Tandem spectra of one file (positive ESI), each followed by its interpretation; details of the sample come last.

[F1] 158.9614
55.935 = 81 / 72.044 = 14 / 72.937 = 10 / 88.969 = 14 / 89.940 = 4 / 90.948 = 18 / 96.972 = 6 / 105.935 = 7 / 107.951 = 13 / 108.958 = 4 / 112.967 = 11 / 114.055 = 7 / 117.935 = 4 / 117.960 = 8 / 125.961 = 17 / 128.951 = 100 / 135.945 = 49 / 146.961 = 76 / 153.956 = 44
Likely inorganic or metal-containing ion. Confidence 0.80. Elutes at 1.2 min.

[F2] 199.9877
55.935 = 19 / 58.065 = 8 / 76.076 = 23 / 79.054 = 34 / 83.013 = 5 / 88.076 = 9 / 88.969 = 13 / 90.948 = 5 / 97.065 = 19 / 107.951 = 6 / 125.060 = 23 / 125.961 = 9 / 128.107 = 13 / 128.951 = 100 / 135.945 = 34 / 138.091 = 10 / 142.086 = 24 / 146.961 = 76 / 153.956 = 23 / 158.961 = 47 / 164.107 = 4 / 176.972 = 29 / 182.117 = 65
Likely iron adduct ion: FeC5H8N2O3+. Confidence 0.95. Elutes at 1.2 min.

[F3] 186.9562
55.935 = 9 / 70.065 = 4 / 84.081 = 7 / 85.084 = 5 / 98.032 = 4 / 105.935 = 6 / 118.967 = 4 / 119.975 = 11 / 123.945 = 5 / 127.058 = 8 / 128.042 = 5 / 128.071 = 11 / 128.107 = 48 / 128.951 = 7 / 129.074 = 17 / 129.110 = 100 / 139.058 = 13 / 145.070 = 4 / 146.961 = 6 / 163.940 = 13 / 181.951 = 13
Likely inorganic or metal-containing ion. Confidence 0.80. Elutes at 1.2 min.

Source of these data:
Source given for the study: Cyanobacteria
Mass spectrometer: Q Exactive
Preparation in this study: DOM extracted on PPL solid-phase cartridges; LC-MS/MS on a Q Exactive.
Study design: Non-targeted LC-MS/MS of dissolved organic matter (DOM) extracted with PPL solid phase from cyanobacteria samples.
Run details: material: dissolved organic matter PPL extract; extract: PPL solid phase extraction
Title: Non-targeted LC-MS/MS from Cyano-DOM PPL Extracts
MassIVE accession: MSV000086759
